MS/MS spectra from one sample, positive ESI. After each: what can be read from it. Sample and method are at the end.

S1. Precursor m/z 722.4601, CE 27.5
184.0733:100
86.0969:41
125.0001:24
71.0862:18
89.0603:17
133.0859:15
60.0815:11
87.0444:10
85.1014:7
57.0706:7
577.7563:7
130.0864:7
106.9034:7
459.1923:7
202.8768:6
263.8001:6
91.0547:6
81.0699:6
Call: A weak lead: PC 28:2;O3, C36H68NO11P, [M+H]+. Confidence 0.64.
Fragment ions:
  57.0706 = C4H9+
  60.0815 = C3H10N+
  71.0862 = C5H11+
  81.0699 = C6H9+
  85.1014 = C6H13+
  86.0969 = C5H12N+
  87.0444 = C4H7O2+
  89.0603 = C4H9O2+
  91.0547 = C7H7+
  125.0001 = C2H6O4P+
  130.0864 = C6H12NO2+
  133.0859 = C6H13O3+
  184.0733 = C5H15NO4P+

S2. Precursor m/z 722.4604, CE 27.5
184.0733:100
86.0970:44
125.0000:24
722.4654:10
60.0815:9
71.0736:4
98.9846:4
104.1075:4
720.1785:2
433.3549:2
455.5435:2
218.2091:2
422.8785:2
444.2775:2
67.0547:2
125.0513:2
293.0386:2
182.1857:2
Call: A weak lead: PC 28:2;O3, C36H68NO11P, [M+H]+. Confidence 0.69.
Fragment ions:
  60.0815 = C3H10N+
  86.0970 = C5H12N+
  98.9846 = H4O4P+
  125.0000 = C2H6O4P+
  184.0733 = C5H15NO4P+
  722.4654 = precursor

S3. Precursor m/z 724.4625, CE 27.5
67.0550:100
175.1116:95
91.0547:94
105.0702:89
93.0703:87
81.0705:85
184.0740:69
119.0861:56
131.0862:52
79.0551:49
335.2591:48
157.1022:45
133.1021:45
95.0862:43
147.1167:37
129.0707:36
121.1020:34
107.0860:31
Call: Fragments with one fitting formula: 147.1167 C11H15+, 131.0862 C10H11+, 119.0861 C9H11+, 107.0860 C8H11+, 105.0702 C8H9+, 95.0862 C7H11+, 93.0703 C7H9+, 91.0547 C7H7+, 81.0705 C6H9+.

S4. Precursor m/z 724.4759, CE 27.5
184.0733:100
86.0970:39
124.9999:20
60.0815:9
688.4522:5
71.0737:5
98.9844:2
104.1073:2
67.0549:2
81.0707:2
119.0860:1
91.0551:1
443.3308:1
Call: Formula candidates: C36H71NO11P+ (77% of fragment height); C41H67NNaO8+ (74% of fragment height). Assuming C36H71NO11P+: main product ions: 184.0733 C5H15NO4P+, 124.9999 C2H6O4P+, 86.0970 C5H12N+, 60.0815 C3H10N+.

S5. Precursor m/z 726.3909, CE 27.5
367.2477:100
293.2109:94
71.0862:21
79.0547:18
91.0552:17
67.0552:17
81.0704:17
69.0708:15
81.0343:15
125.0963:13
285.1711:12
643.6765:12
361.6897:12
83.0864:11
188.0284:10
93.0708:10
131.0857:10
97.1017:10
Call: Fragments with one fitting formula: 131.0857 C10H11+, 125.0963 C8H13O+, 97.1017 C7H13+, 81.0704 C6H9+, 79.0547 C6H7+.

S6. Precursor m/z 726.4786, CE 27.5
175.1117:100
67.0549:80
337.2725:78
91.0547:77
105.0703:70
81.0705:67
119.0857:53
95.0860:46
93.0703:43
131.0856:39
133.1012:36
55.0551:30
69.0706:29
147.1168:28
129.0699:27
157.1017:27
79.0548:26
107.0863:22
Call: Fragments with one fitting formula: 157.1017 C12H13+, 147.1168 C11H15+, 133.1012 C10H13+, 131.0856 C10H11+, 129.0699 C10H9+, 119.0857 C9H11+, 107.0863 C8H11+, 105.0703 C8H9+, 95.0860 C7H11+, 93.0703 C7H9+, 91.0547 C7H7+, 81.0705 C6H9+, 79.0548 C6H7+.

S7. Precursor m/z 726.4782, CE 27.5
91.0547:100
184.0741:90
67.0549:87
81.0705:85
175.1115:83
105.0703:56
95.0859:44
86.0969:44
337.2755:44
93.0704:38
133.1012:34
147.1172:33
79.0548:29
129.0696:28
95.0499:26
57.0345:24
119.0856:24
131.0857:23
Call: Fragments with one fitting formula: 147.1172 C11H15+, 133.1012 C10H13+, 131.0857 C10H11+, 129.0696 C10H9+, 119.0856 C9H11+, 105.0703 C8H9+, 95.0859 C7H11+, 93.0704 C7H9+, 91.0547 C7H7+, 86.0969 C5H12N+, 81.0705 C6H9+, 79.0548 C6H7+, 67.0549 C5H7+.

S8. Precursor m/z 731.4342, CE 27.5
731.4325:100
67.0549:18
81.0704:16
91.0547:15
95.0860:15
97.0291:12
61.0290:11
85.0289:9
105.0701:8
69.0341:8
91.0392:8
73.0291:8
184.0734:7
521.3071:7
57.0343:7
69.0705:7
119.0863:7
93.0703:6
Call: Fragments with one fitting formula: 119.0863 C9H11+, 105.0701 C8H9+, 97.0291 C5H5O2+, 95.0860 C7H11+, 93.0703 C7H9+, 91.0547 C7H7+, 91.0392 C3H7O3+, 85.0289 C4H5O2+, 81.0704 C6H9+, 73.0291 C3H5O2+, 69.0705 C5H9+, 69.0341 C4H5O+, 67.0549 C5H7+, 61.0290 C2H5O2+.

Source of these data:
Source given for the study: Physcomitrium patens
Acquired on: Q Exactive
Project: Reference metabolome of Physcomitrium patens, several tissues, redundant spectra removed
